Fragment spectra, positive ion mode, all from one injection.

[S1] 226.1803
> 55.0547:9 C4H7+
> 57.0704:6 C4H9+
> 67.0546:7 C5H7+
> 69.0702:12 C5H9+
> 71.0858:5 C5H11+
> 81.0701:23 C6H9+
> 83.0857:24 C6H11+
> 84.9598:4
> 90.9767:100
> 91.8899:4
> 93.0700:9 C7H9+
> 95.0856:18 C7H11+
> 97.0651:8 C6H9O+
> 97.1013:15 C7H13+
> 100.0758:5 C5H10NO+
> 100.1122:44 C6H14N+
> 107.0857:17 C8H11+
> 109.1014:6 C8H13+
> 111.0806:4 C7H11O+
> 121.1015:16 C9H13+
> 124.1123:5 C8H14N+
> 131.0857:4 C10H11+ (C3H13NO2 lost)
> 135.1171:4 C10H15+ (C3H9NO2 lost)
> 149.1328:4 C11H17+ (C2H7NO2 lost)
> 158.9640:7
> 162.0075:6
> 163.1482:24 C12H19+ (CH5NO2 lost)
> 173.1328:5 C13H17+ (2 H2O + NH3 lost)
> 180.1750:50 C12H22N+ (CH2O2 lost)
> 181.1590:7 C12H21O+ (CH3NO lost)
> 181.1784:8
> 198.1859:7 C12H24NO+ (CO lost)
> 208.1698:8 C13H22NO+ (H2O lost)
> 209.1541:9 C13H21O2+ (NH3 lost)
> 209.1652:11
> 226.1803:64 C13H24NO2+ (precursor)
ID: Best ion formula, uncertain: C13H24NO2+. Confidence 0.88. Retention 3.8 min.

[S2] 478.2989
> 380.3314:100 C27H42N+ (H2O4S lost)
> 381.3350:28
> 382.3474:20 C27H44N+ (O4S lost)
> 398.3420:38 C27H44NO+ (SO3 lost)
> 399.3453:11
> 478.2989:57 C27H44NO4S+ (precursor)
ID: Best ion formula, uncertain: C27H44NO4S+. Class: Steroids and steroid derivatives. Confidence 0.63. Retention 3.7 min.

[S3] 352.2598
> 80.9480:4
> 83.0858:3
> 90.9768:4
> 122.0968:18 C8H12N+
> 126.0917:4 C7H12NO+
> 164.1073:10 C10H14NO+
> 182.1181:100 C10H16NO2+
> 183.1214:12
> 226.0816:3
> 247.1808:22 C15H23N2O+
> 289.1912:5 C17H25N2O2+ (C2H9NO lost)
> 307.2019:52 C17H27N2O3+ (C2H7N lost)
> 308.2051:11
ID: Best ion formula, uncertain: C19H34N3O3+. Confidence 0.82. Retention 3.7 min.

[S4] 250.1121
> 69.0702:16 C5H9+
> 134.0465:3
> 165.0232:4
> 182.0500:100 C6H8N5S+ (C5H8 lost)
> 183.0536:8
> 194.0501:16 C7H8N5S+ (C4H8 lost)
> 250.1123:64 C11H16N5S+ (precursor)
ID: [M+H]+ of C11H15N5S; best candidate, uncertain: N-(3-methylbut-2-enyl)-2-methylsulfanyl-7H-purin-6-amine, CSc1nc(NCC=C(C)C)c2[nH]cnc2n1. Confidence 0.62. Retention 3.7 min.
Candidates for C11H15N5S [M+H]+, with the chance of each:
- N-(3-methylbut-2-enyl)-2-methylsulfanyl-7H-purin-6-amine, CSc1nc(NCC=C(C)C)c2[nH]cnc2n1, p=0.62
- other, p=0.38

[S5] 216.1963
> 55.0549:7 C4H7+
> 57.0705:5 C4H9+
> 67.0546:6 C5H7+
> 69.0703:10 C5H9+
> 72.0811:8
> 80.9481:100
> 81.0701:16 C6H9+
> 83.0857:17 C6H11+
> 85.0649:7 C5H9O+
> 86.0967:6
> 90.9767:24
> 91.8878:5
> 91.8902:7
> 93.0699:5 C7H9+
> 95.0856:8 C7H11+
> 97.0650:7 C6H9O+
> 97.1014:18 C7H13+
> 98.0966:4
> 100.1122:5
> 107.0857:12 C8H11+
> 109.1015:5 C8H13+
> 115.0752:4 C6H11O2+
> 121.1015:12 C9H13+ (C3H13NO2 lost)
> 123.0807:6
> 125.0965:5
> 135.1175:5 C10H15+ (C2H11NO2 lost)
> 138.0551:6
> 163.1481:35 C12H19+ (2 H2O + NH3 lost)
> 181.0860:5
> 181.1593:11 C12H21O+ (H2O + NH3 lost)
> 193.8696:6
> 198.1858:12 C12H24NO+ (H2O lost)
ID: Ion formula C12H26NO2+; adduct and structure open. Confidence 1.00. Retention 3.6 min.

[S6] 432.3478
> 84.0809:5 C5H10N+
> 112.0759:21 C6H10NO+
> 273.2218:4
> 414.3368:100 C27H44NO2+ (H2O lost)
> 415.3402:29
ID: Tentatively CC1CNC2C(C)C3C(CC4C5CCC6CC(O)CCC6(C)C5CCC43C)OC2(O)C1 or a related isomer (C27H45NO3, [M+H]+). Class: Steroids and steroid derivatives. Confidence 0.51. Retention 3.6 min.
Candidates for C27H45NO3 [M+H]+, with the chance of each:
- CC1CNC2C(C)C3C(CC4C5CCC6CC(O)CCC6(C)C5CCC43C)OC2(O)C1, p=0.35
- CC1CNC2(CC1O)OC1CC3C4CCC5CC(O)CCC5(C)C4CCC3(C)C1C2C, p=0.06
- Peimine, CC1CCC2N(C1)CC1C3CC4C(CC(O)C5CC(O)CCC54C)C3CCC1C2(C)O, p=0.03
- other, p=0.56

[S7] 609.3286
> 124.0761:10 C7H10NO+
> 180.1023:100 C10H14NO2+
> 181.1057:9
> 303.1706:43 C17H23N2O3+
> 304.1740:7
ID: Best ion formula, uncertain: C33H45N4O7+. Class: Tetrapyrroles and derivatives. Confidence 0.87. Retention 3.7 min.

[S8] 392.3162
> 57.0707:5 C4H9+
> 71.0862:9 C5H11+
> 81.0705:16 C6H9+
> 83.0857:7 C6H11+
> 93.0700:6 C7H9+
> 95.0856:15 C7H11+
> 107.0857:12 C8H11+
> 109.1015:13 C8H13+
> 119.0858:8 C9H11+
> 121.1014:12 C9H13+
> 133.1017:9 C10H13+
> 135.1172:19 C10H15+
> 147.1172:17 C11H15+
> 149.0236:71 C8H5O3+
> 149.1328:15 C11H17+
> 150.0269:11
> 161.1327:13 C12H17+
> 163.1483:9 C12H19+
> 167.0341:6
> 175.1486:9 C13H19+
> 189.1642:8 C14H21+
> 195.1387:6 C12H19O2+
> 201.1644:8 C15H21+
> 215.1797:16 C16H23+
> 221.1539:9 C14H21O2+
> 235.1696:5 C15H23O2+
> 247.1697:11 C16H23O2+
> 261.1849:8 C17H25O2+
> 275.2008:8 C18H27O2+
> 321.2579:8 C24H33+ (H9NO3 lost)
> 339.2687:8 C24H35O+ (2 H2O + NH3 lost)
> 357.2791:75 C24H37O2+ (H2O + NH3 lost)
> 358.2825:23
> 374.3057:100 C24H40NO2+ (H2O lost)
> 375.3091:27
> 392.3162:30 C24H42NO3+ (precursor)
ID: Tentatively CC(CCC(=O)O)C1CCC2C3C(O)CC4CC(N)CCC4(C)C3CCC12C or a related isomer (C24H41NO3, [M+H]+). Class: Steroids and steroid derivatives. Confidence 0.51. Retention 3.9 min.
Candidates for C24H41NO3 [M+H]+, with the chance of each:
- CC(CCC(=O)O)C1CCC2C3C(O)CC4CC(N)CCC4(C)C3CCC12C, p=0.10
- CC(CCC(=O)O)C1CCC2C3CCC4CC(N)CCC4(C)C3CC(O)C12C, p=0.08
- other, p=0.82

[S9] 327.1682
> 63.0397:2
> 65.0499:3
> 77.9197:3
> 89.0599:3
> 105.0702:3 C8H9+
> 123.0807:8 C8H11O+
> 139.0821:3
> 149.0963:5 C10H13O+
> 191.9126:2
> 202.0844:39 C10H13NNaO2+
> 273.1845:3
> 280.9058:5
> 291.1955:21
> 292.1988:4
> 327.1682:100 C17H24N2NaO3+ (precursor)
ID: Likely formula C17H24N2O3 ([M+Na]+, ion C17H24N2NaO3+). A better scan would help confirm this. Confidence 0.74. Retention 3.5 min.

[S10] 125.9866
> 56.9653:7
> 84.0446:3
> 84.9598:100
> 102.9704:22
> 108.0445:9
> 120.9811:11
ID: Reads as calcium adduct ion (CaC3H4NO2+). Confidence 0.65. Retention 3.7 min.

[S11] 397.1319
> 58.0406:3
> 70.0654:4 C4H8N+
> 70.0773:3
> 79.9894:3 CH3ClNO+
> 82.0653:9 C5H8N+
> 83.9029:3
> 108.0807:5 C7H10N+
> 126.0554:16 C6H8NO2+
> 154.0865:42 C8H12NO2+
> 205.0017:3
> 226.0417:26 C14H9ClN+
> 227.0455:6
> 228.0395:5
> 228.0574:4 C14H11ClN+
> 255.1035:4
> 272.1284:29 C16H18NO3+
> 277.0504:3
> 278.0737:9 C18H13ClN+
> 290.0734:11 C19H13ClN+
> 296.0847:5 C18H15ClNO+
> 297.0872:3
> 303.8550:3
> 307.1002:9 C19H16ClN2+ (C3H6O3 lost)
> 308.0852:6 C19H15ClNO+ (C3H7NO2 lost)
> 309.0865:4
> 325.1113:4 C19H18ClN2O+ (C3H4O2 lost)
> 335.0947:6 C20H16ClN2O+ (C2H6O2 lost)
> 369.1015:6 C20H18ClN2O3+ (C2H4 lost)
> 379.1215:13 C22H20ClN2O2+ (H2O lost)
> 381.1363:8
> 397.1317:100 C22H22ClN2O3+ (precursor)
ID: Best ion formula, uncertain: C22H22ClN2O3+. Confidence 0.55. Retention 3.7 min.

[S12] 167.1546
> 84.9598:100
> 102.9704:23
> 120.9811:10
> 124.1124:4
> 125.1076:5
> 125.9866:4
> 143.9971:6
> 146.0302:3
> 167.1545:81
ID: Best ion formula, uncertain: C10H19N2+. The call may need more than this one scan. Much of the strong signal is not assigned to this ion. Retention 3.6 min.

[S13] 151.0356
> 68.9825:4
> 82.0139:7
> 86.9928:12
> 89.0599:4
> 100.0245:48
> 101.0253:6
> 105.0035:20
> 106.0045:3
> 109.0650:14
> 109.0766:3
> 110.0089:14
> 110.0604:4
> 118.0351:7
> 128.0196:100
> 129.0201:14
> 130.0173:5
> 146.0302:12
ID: Reads as magnesium adduct ion (MgC5H7N2O2+). Confidence 0.79. Retention 3.7 min.

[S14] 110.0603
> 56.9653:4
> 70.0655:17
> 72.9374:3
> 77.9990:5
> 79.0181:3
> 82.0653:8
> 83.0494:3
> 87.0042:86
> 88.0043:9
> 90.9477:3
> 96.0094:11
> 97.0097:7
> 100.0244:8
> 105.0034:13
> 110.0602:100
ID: Best ion formula, uncertain: C6H8NO+. Possibly formed in the source. Retention 3.5 min.

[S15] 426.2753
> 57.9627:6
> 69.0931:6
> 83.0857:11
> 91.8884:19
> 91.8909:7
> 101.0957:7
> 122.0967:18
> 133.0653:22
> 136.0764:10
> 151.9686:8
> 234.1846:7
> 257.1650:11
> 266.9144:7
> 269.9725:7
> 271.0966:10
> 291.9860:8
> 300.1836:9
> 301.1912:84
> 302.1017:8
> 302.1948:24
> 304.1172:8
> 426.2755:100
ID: By mass alone: 136.0764 C8H10NO+, 122.0967 C8H12N+, 83.0857 C6H11+. Candidate ion formulas, none certain: C25H36N3O3+, score 0.16. Retention 3.6 min.

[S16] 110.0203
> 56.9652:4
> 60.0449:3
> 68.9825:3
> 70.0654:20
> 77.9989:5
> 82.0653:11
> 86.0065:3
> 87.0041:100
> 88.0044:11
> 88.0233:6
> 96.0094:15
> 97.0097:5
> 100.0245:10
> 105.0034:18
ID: Reads as magnesium adduct ion (MgC2H4N3O+). Confidence 0.91. Retention 3.6 min.

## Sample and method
Species: Homo sapiens
Instrument: Q Exactive
Preparation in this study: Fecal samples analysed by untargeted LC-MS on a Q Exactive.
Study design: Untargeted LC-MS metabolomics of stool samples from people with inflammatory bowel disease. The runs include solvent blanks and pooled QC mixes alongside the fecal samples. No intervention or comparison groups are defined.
Material: feces
Clinical group: inflammatory bowel disease
Dataset: IBD Stool Samples Metabolomics
Keywords: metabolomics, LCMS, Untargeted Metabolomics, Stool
